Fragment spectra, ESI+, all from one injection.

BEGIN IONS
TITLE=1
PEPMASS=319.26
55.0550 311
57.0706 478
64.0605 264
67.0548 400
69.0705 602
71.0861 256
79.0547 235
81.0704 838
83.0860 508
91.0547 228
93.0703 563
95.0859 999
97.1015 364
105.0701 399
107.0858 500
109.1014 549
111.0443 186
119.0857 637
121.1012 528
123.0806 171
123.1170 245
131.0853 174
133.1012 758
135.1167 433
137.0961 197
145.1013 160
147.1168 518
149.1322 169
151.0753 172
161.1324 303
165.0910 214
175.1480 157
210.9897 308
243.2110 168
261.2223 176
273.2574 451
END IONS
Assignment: Low-mass fragments fit 123.1170 C9H15+, 119.0857 C9H11+, 111.0443 C6H7O2+, 109.1014 C8H13+, 107.0858 C8H11+, 105.0701 C8H9+, 97.1015 C7H13+, 95.0859 C7H11+, 93.0703 C7H9+, 91.0547 C7H7+, 83.0860 C6H11+, 81.0704 C6H9+, 79.0547 C6H7+, 71.0861 C5H11+, 67.0548 C5H7+. Retention time: 7.2 min.

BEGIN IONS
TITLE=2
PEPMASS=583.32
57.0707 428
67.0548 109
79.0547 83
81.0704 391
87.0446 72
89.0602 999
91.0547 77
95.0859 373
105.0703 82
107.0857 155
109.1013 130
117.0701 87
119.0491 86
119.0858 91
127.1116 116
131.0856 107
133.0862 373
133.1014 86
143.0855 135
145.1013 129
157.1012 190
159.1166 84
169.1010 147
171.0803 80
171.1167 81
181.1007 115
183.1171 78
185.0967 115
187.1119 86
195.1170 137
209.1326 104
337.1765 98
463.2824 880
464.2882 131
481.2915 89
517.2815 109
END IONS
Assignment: Low-mass fragments fit 171.1167 C13H15+, 171.0803 C12H11O+, 169.1010 C13H13+, 159.1166 C12H15+, 157.1012 C12H13+, 145.1013 C11H13+, 143.0855 C11H11+, 133.1014 C10H13+, 133.0862 C6H13O3+, 131.0856 C10H11+, 127.1116 C8H15O+, 119.0858 C9H11+, 117.0701 C9H9+, 109.1013 C8H13+, 107.0857 C8H11+, 105.0703 C8H9+, 95.0859 C7H11+, 91.0547 C7H7+, 89.0602 C4H9O2+, 87.0446 C4H7O2+, 81.0704 C6H9+, 79.0547 C6H7+, 67.0548 C5H7+. Retention time: 7.4 min.

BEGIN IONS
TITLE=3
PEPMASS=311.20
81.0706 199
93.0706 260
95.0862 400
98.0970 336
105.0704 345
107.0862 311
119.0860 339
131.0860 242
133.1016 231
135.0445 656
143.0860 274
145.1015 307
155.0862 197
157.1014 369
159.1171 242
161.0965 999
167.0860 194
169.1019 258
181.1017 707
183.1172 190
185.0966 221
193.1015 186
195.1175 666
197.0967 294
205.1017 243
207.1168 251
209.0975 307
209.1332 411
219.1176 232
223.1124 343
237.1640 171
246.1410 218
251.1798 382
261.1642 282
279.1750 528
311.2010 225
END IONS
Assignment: Low-mass fragments fit 169.1019 C13H13+, 167.0860 C13H11+, 159.1171 C12H15+, 157.1014 C12H13+, 155.0862 C12H11+, 145.1015 C11H13+, 143.0860 C11H11+, 133.1016 C10H13+, 131.0860 C10H11+, 119.0860 C9H11+, 107.0862 C8H11+, 105.0704 C8H9+, 98.0970 C6H12N+, 95.0862 C7H11+. Retention time: 7.0 min.

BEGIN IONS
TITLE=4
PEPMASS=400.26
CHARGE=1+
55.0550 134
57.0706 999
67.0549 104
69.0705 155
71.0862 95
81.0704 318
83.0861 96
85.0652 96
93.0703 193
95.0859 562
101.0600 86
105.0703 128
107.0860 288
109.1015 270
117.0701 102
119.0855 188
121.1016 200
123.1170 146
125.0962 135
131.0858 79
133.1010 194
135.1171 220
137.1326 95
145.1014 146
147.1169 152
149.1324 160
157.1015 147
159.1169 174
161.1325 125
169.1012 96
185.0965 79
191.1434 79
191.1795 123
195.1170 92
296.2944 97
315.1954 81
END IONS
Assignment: Low-mass fragments fit 169.1012 C13H13+, 161.1325 C12H17+, 159.1169 C12H15+, 157.1015 C12H13+, 149.1324 C11H17+, 147.1169 C11H15+, 145.1014 C11H13+, 137.1326 C10H17+, 135.1171 C10H15+, 133.1010 C10H13+, 131.0858 C10H11+, 125.0962 C8H13O+, 123.1170 C9H15+, 119.0855 C9H11+, 117.0701 C9H9+, 109.1015 C8H13+, 107.0860 C8H11+, 105.0703 C8H9+, 101.0600 C5H9O2+, 95.0859 C7H11+, 93.0703 C7H9+, 85.0652 C5H9O+, 83.0861 C6H11+, 81.0704 C6H9+, 69.0705 C5H9+. Retention time: 6.4 min.

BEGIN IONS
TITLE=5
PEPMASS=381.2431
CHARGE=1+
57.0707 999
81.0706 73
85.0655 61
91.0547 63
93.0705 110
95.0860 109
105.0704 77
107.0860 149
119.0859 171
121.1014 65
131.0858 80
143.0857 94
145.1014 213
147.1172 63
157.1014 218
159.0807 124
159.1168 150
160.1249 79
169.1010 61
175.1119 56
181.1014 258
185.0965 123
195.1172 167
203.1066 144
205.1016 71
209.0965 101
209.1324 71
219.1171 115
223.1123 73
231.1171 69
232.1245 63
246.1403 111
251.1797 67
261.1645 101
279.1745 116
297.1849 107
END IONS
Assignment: Low-mass fragments fit 169.1010 C13H13+, 159.1168 C12H15+, 157.1014 C12H13+, 147.1172 C11H15+, 145.1014 C11H13+, 143.0857 C11H11+, 131.0858 C10H11+, 119.0859 C9H11+, 107.0860 C8H11+, 105.0704 C8H9+, 95.0860 C7H11+, 91.0547 C7H7+. Retention time: 7.0 min.

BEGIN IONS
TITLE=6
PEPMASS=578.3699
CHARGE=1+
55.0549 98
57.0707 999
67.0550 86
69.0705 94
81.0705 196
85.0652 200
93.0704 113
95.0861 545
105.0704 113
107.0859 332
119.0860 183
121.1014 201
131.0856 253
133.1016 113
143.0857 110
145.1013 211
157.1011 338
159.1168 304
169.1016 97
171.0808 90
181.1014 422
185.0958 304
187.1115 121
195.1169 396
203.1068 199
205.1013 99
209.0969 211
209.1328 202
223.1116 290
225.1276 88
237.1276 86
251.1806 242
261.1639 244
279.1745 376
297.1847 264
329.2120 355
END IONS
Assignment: Low-mass fragments fit 169.1016 C13H13+, 159.1168 C12H15+, 157.1011 C12H13+, 145.1013 C11H13+, 143.0857 C11H11+, 133.1016 C10H13+, 131.0856 C10H11+, 119.0860 C9H11+, 107.0859 C8H11+, 105.0704 C8H9+, 95.0861 C7H11+, 93.0704 C7H9+, 85.0652 C5H9O+, 81.0705 C6H9+, 69.0705 C5H9+. Retention time: 7.0 min.

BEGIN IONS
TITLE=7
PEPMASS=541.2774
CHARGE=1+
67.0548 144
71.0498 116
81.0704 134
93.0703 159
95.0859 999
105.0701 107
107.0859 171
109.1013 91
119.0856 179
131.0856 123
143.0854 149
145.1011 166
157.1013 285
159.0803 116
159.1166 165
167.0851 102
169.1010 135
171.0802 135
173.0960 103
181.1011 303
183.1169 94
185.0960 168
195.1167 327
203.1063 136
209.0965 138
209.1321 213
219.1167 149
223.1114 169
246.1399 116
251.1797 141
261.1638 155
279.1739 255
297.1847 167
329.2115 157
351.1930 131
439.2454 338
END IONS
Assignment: Low-mass fragments fit 173.0960 C12H13O+, 169.1010 C13H13+, 159.0803 C11H11O+, 157.1013 C12H13+, 145.1011 C11H13+, 143.0854 C11H11+, 131.0856 C10H11+, 119.0856 C9H11+, 109.1013 C8H13+, 107.0859 C8H11+, 105.0701 C8H9+, 95.0859 C7H11+, 93.0703 C7H9+, 81.0704 C6H9+, 67.0548 C5H7+. Retention time: 6.7 min.

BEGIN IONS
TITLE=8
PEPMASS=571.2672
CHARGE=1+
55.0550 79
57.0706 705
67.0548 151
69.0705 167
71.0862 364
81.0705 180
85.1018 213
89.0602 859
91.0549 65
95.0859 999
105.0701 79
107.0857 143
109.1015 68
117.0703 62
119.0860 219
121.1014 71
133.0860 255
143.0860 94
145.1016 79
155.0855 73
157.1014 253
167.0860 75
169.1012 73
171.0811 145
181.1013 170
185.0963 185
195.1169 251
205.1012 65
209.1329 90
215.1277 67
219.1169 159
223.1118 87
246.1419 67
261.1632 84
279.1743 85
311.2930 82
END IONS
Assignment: Low-mass fragments fit 169.1012 C13H13+, 167.0860 C13H11+, 157.1014 C12H13+, 155.0855 C12H11+, 145.1016 C11H13+, 143.0860 C11H11+, 133.0860 C6H13O3+, 119.0860 C9H11+, 117.0703 C9H9+, 109.1015 C8H13+, 107.0857 C8H11+, 105.0701 C8H9+, 95.0859 C7H11+, 89.0602 C4H9O2+, 85.1018 C6H13+, 81.0705 C6H9+, 69.0705 C5H9+, 67.0548 C5H7+. Retention time: 6.8 min.

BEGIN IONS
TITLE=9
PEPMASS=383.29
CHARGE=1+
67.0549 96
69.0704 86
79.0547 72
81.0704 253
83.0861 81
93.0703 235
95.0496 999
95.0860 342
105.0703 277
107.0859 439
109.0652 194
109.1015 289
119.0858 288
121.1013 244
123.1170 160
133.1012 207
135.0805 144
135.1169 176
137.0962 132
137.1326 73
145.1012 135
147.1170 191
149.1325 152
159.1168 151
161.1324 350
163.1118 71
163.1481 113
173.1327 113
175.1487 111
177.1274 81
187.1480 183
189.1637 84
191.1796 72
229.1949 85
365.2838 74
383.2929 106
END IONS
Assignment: Low-mass fragments fit 173.1327 C13H17+, 163.1481 C12H19+, 163.1118 C11H15O+, 161.1324 C12H17+, 159.1168 C12H15+, 149.1325 C11H17+, 147.1170 C11H15+, 145.1012 C11H13+, 137.1326 C10H17+, 137.0962 C9H13O+, 135.1169 C10H15+, 135.0805 C9H11O+, 133.1012 C10H13+, 123.1170 C9H15+, 119.0858 C9H11+, 109.1015 C8H13+, 109.0652 C7H9O+, 107.0859 C8H11+, 105.0703 C8H9+, 95.0860 C7H11+, 95.0496 C6H7O+, 93.0703 C7H9+, 83.0861 C6H11+, 81.0704 C6H9+, 79.0547 C6H7+, 69.0704 C5H9+. Retention time: 6.6 min.

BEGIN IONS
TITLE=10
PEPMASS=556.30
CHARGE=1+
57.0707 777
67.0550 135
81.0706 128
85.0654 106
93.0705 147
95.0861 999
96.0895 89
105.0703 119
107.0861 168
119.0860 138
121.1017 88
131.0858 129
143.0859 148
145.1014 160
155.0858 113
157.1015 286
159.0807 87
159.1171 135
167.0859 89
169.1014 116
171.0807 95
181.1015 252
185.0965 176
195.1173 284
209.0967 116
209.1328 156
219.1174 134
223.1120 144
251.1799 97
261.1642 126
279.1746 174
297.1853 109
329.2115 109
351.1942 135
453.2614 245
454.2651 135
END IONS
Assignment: Low-mass fragments fit 169.1014 C13H13+, 159.1171 C12H15+, 157.1015 C12H13+, 155.0858 C12H11+, 145.1014 C11H13+, 143.0859 C11H11+, 131.0858 C10H11+, 119.0860 C9H11+, 107.0861 C8H11+, 105.0703 C8H9+, 95.0861 C7H11+, 93.0705 C7H9+, 85.0654 C5H9O+. Retention time: 7.0 min.

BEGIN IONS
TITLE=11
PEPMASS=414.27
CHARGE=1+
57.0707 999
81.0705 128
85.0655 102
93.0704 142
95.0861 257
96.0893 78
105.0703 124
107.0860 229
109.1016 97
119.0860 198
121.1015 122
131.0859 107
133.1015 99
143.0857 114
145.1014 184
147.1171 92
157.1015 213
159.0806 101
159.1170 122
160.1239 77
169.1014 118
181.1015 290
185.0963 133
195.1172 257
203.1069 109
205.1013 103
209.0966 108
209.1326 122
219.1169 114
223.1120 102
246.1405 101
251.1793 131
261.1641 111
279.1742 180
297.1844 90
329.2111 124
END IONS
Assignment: Low-mass fragments fit 169.1014 C13H13+, 159.1170 C12H15+, 157.1015 C12H13+, 147.1171 C11H15+, 145.1014 C11H13+, 143.0857 C11H11+, 133.1015 C10H13+, 131.0859 C10H11+, 119.0860 C9H11+, 109.1016 C8H13+, 107.0860 C8H11+, 105.0703 C8H9+, 95.0861 C7H11+, 93.0704 C7H9+. Retention time: 7.0 min.

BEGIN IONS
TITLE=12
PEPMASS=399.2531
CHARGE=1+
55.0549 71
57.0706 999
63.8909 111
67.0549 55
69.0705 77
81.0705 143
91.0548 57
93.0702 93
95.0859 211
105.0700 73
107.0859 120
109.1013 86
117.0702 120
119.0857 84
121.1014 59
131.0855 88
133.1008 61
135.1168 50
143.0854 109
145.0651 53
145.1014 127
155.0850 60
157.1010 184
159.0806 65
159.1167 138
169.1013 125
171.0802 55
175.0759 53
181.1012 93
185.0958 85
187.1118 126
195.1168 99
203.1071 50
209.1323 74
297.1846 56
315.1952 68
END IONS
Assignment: Low-mass fragments fit 171.0802 C12H11O+, 169.1013 C13H13+, 159.1167 C12H15+, 157.1010 C12H13+, 145.1014 C11H13+, 143.0854 C11H11+, 135.1168 C10H15+, 131.0855 C10H11+, 119.0857 C9H11+, 117.0702 C9H9+, 109.1013 C8H13+, 107.0859 C8H11+, 105.0700 C8H9+, 95.0859 C7H11+, 93.0702 C7H9+, 91.0548 C7H7+, 81.0705 C6H9+, 69.0705 C5H9+. Retention time: 6.4 min.

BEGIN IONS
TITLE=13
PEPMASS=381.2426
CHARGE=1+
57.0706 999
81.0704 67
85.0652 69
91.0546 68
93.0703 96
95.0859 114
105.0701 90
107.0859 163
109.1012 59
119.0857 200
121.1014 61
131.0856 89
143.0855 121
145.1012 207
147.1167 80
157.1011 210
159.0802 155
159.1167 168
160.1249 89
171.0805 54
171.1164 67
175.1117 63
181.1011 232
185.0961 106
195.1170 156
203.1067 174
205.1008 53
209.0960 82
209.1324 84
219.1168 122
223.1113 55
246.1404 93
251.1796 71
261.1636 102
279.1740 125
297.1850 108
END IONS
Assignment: Low-mass fragments fit 159.1167 C12H15+, 159.0802 C11H11O+, 157.1011 C12H13+, 147.1167 C11H15+, 145.1012 C11H13+, 143.0855 C11H11+, 131.0856 C10H11+, 119.0857 C9H11+, 109.1012 C8H13+, 107.0859 C8H11+, 105.0701 C8H9+, 95.0859 C7H11+, 93.0703 C7H9+, 91.0546 C7H7+, 85.0652 C5H9O+, 81.0704 C6H9+. Retention time: 6.4 min.

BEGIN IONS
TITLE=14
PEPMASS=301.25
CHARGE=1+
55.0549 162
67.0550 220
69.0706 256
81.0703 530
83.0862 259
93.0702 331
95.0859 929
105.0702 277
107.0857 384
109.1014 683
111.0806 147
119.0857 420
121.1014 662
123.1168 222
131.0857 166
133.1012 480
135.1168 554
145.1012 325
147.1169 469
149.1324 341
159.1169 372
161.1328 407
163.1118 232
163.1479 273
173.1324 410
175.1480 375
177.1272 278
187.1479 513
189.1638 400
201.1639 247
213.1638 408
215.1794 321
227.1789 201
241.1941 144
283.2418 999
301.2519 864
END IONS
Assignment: Low-mass fragments fit 149.1324 C11H17+, 135.1168 C10H15+, 123.1168 C9H15+, 111.0806 C7H11O+, 109.1014 C8H13+, 107.0857 C8H11+, 95.0859 C7H11+, 93.0702 C7H9+, 81.0703 C6H9+. Retention time: 6.6 min.

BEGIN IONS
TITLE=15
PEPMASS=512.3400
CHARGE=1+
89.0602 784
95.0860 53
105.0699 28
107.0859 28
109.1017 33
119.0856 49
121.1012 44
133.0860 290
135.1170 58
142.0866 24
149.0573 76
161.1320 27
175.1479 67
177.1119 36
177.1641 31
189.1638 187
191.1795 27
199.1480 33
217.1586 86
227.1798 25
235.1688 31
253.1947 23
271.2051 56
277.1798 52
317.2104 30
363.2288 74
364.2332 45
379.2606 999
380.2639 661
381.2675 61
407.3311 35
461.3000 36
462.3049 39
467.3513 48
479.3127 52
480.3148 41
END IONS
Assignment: Low-mass fragments fit 135.1170 C10H15+, 133.0860 C6H13O3+, 95.0860 C7H11+, 89.0602 C4H9O2+. Retention time: 6.6 min.

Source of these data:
Source: Euphorbiaceae
MS platform: Q-Exactive Plus
Preparation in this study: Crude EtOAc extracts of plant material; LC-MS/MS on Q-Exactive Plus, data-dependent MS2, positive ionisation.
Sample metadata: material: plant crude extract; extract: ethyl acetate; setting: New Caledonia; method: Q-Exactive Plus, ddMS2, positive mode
Study: New Caledonian Euphorbiaceae part2
